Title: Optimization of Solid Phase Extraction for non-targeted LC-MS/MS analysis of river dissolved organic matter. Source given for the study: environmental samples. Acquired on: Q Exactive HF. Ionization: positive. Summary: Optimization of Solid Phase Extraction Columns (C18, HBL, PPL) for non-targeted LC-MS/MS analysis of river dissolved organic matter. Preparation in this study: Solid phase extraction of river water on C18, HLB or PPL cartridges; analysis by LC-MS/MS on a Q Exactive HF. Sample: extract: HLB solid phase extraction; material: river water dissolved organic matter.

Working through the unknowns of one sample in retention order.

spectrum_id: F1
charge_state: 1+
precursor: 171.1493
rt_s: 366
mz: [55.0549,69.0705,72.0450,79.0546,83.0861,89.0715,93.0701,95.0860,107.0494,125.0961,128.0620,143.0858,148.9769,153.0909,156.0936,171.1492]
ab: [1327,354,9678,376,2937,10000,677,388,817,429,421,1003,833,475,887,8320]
assignment: ["C4H7+",null,"C3H6NO+",null,"C6H11+","C3H9N2O+","C7H9+",null,null,"C8H13O+",null,null,null,null,null,"C9H19N2O+ (precursor)"]
-> Likely formula C9H18N2O ([M+H]+, ion C9H19N2O+). (p = 0.90).
Chance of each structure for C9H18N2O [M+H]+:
  0.37 3-Cyclohexyl-1,1-dimethylurea, CN(C)C(=O)NC1CCCCC1
  0.63 none of these

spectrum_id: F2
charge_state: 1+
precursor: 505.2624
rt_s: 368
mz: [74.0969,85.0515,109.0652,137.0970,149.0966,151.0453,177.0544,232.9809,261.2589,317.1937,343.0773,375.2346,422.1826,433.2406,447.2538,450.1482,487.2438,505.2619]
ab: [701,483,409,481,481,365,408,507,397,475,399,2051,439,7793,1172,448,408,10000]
assignment: [null,null,"C7H9O+","C9H13O+","C10H13O+",null,"C10H9O3+",null,"C19H33+","C14H30NaO6+",null,null,null,"C19H38NaO9+",null,null,null,"C22H42NaO11+ (precursor)"]
-> Likely formula C22H42O11 ([M+Na]+, ion C22H42NaO11+). Likely class: Carboxylic acids and derivatives. (p = 0.85).
Chance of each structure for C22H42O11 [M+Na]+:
  0.46 C=CCOCCOCCOCCOCCOCCOCCOCCOCCOCCC(=O)O
  0.06 O=C(O)CCOCCOCCOCCOCCOCCOCCOCCOC1CCCCO1
  0.48 none of these

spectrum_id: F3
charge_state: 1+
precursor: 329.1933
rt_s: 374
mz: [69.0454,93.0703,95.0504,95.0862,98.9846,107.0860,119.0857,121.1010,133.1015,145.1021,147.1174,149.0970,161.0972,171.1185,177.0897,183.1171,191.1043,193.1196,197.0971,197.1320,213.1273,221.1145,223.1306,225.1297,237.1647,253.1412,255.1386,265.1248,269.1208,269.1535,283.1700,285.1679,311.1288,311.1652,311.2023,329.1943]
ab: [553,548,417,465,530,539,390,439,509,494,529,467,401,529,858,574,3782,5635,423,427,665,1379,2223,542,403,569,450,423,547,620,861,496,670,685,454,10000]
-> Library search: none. Formula: undetermined. Fragments with one fitting formula: 147.1174 C11H15+, 133.1015 C10H13+, 121.1010 C9H13+, 119.0857 C9H11+, 107.0860 C8H11+, 93.0703 C7H9+.

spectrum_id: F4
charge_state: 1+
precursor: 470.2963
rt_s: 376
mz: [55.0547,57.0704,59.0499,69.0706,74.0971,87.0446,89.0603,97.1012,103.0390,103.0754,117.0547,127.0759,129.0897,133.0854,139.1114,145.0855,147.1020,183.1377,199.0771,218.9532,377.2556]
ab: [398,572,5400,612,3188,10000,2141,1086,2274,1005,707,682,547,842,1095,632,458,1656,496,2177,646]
assignment: [null,"C4H9+","C3H7O+","C5H9+","C4H12N+","C4H7O2+","C4H9O2+","C7H13+","C4H7O3+","C5H11O2+","C5H9O3+","C7H11O2+",null,"C6H13O3+","C9H15O+","C7H13O3+","C7H15O3+","C11H19O2+",null,null,null]
-> Best ion formula, uncertain: C21H44NO10+. (p = 0.51)

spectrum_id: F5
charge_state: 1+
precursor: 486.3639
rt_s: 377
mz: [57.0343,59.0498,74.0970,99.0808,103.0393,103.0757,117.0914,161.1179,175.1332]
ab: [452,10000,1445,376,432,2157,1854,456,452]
assignment: ["C3H5O+","C3H7O+",null,null,"C4H7O3+","C5H11O2+","C6H13O2+","C8H17O3+","C9H19O3+"]
-> Likely formula C23H48O9 ([M+NH4]+, ion C23H52NO9+). Likely class: Organooxygen compounds. (p = 0.76).
Chance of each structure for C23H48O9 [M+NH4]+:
  0.11 CC(O)COC(C)COC(C)COC(C)COC(C)COC(C)COC(C)COCCO (in silico)
  0.06 CC(CO)OCC(C)OCC(C)OCC(C)OCC(C)OCC(C)OCC(C)OCCO (in silico)
  0.83 none of these

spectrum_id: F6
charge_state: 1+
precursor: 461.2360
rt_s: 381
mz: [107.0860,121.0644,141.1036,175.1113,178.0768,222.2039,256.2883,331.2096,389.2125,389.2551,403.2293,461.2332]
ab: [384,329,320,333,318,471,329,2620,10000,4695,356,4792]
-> The ion is C20H38NaO10+. A better scan would help confirm this.

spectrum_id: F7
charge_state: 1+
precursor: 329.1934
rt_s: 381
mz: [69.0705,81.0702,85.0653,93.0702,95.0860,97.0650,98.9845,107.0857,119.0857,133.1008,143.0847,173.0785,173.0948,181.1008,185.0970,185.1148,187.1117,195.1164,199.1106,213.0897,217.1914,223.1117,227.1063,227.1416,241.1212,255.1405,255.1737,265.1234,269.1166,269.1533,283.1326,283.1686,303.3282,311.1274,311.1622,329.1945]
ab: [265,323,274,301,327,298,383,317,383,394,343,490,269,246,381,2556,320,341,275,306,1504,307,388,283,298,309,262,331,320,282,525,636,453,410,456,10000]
assignment: ["C5H9+","C6H9+","C5H9O+","C7H9+","C7H11+","C6H9O+",null,"C8H11+","C9H11+",null,null,null,"C10H11N3+•",null,null,"C6H13N6O+",null,null,"C12H13N3+•","C12H11N3O+•","C11H25N2O2+",null,null,null,null,null,null,null,null,null,null,null,null,null,null,"C13H25N6O4+ (precursor)"]
-> Best ion formula, uncertain: C13H25N6O4+. This spectrum alone may not be enough to confirm it. (p = 0.66).
Chance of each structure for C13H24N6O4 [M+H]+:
  0.41 H-Gly-Pro-Arg-OH, NCC(=O)N1CCCC1C(=O)NC(CCCN=C(N)N)C(=O)O
  0.59 none of these

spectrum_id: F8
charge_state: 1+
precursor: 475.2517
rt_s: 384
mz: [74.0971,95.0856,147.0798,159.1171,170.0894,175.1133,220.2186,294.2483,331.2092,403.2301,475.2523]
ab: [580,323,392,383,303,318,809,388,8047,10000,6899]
assignment: [null,null,null,null,null,null,null,null,"C15H32NaO6+","C18H36NaO8+","C21H40NaO10+ (precursor)"]
-> Likely formula C21H40O10 ([M+Na]+, ion C21H40NaO10+). Likely class: Carboxylic acids and derivatives. (p = 0.83)
